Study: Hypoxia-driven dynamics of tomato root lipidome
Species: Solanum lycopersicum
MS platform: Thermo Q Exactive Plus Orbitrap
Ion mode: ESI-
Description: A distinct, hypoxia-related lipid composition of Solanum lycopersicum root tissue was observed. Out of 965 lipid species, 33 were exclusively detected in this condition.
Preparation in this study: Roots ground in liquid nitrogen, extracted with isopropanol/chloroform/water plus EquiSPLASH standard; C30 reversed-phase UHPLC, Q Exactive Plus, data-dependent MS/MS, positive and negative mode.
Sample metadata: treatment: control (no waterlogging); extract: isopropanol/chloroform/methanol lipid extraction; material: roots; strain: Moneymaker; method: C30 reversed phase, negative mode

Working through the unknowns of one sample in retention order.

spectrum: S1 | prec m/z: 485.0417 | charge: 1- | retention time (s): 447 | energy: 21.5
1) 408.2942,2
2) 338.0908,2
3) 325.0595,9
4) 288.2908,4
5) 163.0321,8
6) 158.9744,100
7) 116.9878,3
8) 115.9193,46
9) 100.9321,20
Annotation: Likely inorganic or metal-containing ion. (p = 0.80)

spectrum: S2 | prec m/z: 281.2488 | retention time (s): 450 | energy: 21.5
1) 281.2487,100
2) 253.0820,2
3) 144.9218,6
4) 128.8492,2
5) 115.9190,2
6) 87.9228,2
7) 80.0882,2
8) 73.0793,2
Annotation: Tentative composition C18H33O2-.

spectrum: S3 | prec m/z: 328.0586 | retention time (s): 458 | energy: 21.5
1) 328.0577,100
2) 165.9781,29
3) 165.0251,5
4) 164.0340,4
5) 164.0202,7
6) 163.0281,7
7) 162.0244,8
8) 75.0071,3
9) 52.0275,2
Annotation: Tentative composition C16H14N3OS2-. (p = 0.83).
Peak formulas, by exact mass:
  m/z 165.0251 C8H7NOS-•
  m/z 165.9781 C7H4NS2-
  m/z 328.0577 C16H14N3OS2- precursor

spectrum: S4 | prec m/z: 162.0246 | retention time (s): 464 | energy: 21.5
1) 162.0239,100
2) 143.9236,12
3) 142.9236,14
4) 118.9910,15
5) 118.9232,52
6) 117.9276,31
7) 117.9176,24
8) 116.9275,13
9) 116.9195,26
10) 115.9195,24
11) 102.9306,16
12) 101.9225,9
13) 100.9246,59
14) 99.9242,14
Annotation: Likely inorganic or metal-containing ion. (p = 0.80)

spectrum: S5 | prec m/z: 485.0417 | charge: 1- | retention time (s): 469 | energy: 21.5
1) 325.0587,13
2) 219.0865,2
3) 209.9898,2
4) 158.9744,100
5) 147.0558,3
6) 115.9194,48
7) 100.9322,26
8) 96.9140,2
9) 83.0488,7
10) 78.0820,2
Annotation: Likely inorganic or metal-containing ion. (p = 0.80)

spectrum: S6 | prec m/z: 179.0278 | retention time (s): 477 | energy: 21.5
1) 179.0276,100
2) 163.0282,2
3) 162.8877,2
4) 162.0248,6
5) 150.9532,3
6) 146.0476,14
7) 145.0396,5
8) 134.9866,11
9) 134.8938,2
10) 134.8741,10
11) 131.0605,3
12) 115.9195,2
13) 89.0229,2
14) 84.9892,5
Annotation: Mass differences fit H2S to 145.0396. No confident formula. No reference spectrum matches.

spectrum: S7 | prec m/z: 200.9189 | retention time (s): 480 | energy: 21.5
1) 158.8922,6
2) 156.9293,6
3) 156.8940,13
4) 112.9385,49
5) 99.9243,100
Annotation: Likely inorganic or metal-containing ion. (p = 0.80) The spectrum may be mixed.

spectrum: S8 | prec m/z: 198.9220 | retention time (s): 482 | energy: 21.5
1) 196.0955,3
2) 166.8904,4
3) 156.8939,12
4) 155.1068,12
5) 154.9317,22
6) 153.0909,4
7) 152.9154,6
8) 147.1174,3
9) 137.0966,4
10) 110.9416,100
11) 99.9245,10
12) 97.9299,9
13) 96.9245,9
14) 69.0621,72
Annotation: Likely inorganic or metal-containing ion. (p = 0.80)

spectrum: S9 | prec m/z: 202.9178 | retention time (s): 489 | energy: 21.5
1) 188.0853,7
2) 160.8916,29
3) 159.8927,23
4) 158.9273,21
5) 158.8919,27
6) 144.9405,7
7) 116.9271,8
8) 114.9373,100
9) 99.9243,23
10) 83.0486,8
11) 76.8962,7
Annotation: Likely inorganic or metal-containing ion. (p = 0.80)

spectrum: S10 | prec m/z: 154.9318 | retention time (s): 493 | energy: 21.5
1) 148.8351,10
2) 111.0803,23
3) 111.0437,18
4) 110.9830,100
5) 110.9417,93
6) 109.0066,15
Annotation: Likely inorganic or metal-containing ion. (p = 0.80)

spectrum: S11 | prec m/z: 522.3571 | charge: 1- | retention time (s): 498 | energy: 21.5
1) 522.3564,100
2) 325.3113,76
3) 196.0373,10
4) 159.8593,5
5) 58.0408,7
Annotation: A weak lead: LPE 21:0, C26H54NO7P, [M-H]-. (p = 0.55).
Peak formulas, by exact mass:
  m/z 196.0373 C5H11NO5P-
  m/z 325.3113 C21H41O2-
  m/z 522.3564 C26H53NO7P- precursor

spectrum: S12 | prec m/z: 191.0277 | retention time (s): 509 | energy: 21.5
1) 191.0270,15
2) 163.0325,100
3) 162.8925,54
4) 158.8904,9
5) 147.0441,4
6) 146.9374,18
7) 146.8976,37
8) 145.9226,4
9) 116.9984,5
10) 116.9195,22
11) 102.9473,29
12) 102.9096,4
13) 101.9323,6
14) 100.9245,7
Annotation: Likely inorganic or metal-containing ion. (p = 0.80) The spectrum may be mixed.

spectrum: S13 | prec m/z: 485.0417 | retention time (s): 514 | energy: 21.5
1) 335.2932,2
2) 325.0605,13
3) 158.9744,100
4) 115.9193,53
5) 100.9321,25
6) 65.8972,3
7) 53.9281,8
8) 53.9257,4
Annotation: Likely inorganic or metal-containing ion. (p = 0.80)

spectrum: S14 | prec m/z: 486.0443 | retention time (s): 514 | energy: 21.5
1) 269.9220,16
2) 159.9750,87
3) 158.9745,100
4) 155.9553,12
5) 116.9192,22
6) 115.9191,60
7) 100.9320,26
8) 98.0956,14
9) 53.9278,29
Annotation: Likely inorganic or metal-containing ion. (p = 0.80) The spectrum may be mixed.

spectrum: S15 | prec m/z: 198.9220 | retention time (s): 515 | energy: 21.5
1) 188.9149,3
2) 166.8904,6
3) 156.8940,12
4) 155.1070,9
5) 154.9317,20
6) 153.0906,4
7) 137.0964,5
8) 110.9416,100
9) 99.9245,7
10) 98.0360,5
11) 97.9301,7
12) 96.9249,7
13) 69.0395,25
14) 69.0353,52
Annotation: Likely inorganic or metal-containing ion. (p = 0.80)

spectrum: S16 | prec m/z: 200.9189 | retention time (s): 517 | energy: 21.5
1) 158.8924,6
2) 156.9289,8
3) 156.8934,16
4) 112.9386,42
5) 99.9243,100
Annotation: Likely inorganic or metal-containing ion. (p = 0.80) The spectrum may be mixed.

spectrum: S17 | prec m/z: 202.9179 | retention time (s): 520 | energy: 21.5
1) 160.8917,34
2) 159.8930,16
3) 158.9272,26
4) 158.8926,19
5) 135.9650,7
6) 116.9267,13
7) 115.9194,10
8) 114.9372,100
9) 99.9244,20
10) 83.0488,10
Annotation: Likely inorganic or metal-containing ion. (p = 0.80)

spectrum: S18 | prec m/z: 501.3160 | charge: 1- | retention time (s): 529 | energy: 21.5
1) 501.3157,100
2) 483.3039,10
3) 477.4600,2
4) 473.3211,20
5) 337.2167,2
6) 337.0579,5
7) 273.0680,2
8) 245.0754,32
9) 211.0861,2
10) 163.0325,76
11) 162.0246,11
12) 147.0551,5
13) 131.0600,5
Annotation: Mass differences fit H2O to 483.3039, CO to 473.3211. No confident formula. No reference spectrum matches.

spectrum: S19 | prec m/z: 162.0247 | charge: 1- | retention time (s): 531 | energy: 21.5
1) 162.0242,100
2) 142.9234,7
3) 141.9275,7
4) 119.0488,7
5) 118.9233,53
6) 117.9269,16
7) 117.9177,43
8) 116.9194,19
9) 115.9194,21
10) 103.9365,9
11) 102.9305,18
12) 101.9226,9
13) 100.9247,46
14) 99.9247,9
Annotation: Likely inorganic or metal-containing ion. (p = 0.80)

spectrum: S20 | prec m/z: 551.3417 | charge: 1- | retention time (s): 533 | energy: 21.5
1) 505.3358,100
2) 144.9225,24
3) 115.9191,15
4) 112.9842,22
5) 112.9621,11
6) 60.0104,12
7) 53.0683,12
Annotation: Tentative composition C31H51O6S-. (p = 0.51).
Peak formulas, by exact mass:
  m/z 505.3358 C30H49O4S- (CH2O2 lost)

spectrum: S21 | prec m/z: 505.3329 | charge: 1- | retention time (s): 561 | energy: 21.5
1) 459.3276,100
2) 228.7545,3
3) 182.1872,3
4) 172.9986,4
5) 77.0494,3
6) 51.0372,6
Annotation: Tentative composition C33H45O4-. (p = 0.51).
Peak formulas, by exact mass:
  m/z 459.3276 C32H43O2- (CH2O2 lost)

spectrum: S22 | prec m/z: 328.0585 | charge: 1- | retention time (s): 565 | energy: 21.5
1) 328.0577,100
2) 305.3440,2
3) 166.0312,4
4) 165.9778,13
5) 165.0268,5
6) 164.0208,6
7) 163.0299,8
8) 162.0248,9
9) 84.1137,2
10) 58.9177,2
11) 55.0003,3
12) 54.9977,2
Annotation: C16H14N3OS2-; most likely C16H15N3OS2 as [M-H]-. No structure assigned.

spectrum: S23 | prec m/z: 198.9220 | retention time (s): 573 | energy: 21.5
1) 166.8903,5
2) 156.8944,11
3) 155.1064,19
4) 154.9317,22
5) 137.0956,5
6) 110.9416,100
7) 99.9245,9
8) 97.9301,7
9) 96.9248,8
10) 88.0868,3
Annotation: Likely inorganic or metal-containing ion. (p = 0.80) The spectrum may be mixed.

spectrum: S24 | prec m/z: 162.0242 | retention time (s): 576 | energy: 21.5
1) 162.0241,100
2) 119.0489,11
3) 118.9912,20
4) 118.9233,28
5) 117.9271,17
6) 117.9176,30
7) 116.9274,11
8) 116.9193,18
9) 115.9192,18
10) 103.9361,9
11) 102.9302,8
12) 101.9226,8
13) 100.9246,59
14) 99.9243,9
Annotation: Likely inorganic or metal-containing ion. (p = 0.80)

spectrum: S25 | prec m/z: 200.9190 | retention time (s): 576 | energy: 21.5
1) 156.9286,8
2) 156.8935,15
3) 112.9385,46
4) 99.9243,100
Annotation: Likely inorganic or metal-containing ion. (p = 0.80) The spectrum may be mixed.

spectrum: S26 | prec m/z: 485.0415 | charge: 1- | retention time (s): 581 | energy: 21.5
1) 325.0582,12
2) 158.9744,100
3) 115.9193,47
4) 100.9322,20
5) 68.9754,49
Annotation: Likely inorganic or metal-containing ion. (p = 0.80)

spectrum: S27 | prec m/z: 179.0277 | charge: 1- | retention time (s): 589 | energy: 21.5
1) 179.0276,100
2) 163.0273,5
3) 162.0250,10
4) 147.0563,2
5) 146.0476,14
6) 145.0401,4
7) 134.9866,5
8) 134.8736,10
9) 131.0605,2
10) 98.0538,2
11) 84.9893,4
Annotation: Mass differences fit H2S to 145.0401. No confident formula. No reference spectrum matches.

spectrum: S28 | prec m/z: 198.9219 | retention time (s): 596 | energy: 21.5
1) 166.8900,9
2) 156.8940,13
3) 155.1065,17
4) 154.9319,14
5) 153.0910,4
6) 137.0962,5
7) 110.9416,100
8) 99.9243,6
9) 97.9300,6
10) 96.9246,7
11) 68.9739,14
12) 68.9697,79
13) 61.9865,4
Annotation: Likely inorganic or metal-containing ion. (p = 0.80) The spectrum may be mixed.

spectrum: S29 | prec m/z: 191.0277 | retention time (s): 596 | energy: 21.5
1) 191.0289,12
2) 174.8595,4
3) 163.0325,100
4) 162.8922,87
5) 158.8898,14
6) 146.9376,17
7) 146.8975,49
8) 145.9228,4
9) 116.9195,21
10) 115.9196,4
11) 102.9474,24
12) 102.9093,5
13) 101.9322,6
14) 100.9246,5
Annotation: Likely inorganic or metal-containing ion. (p = 0.80) The spectrum may be mixed.
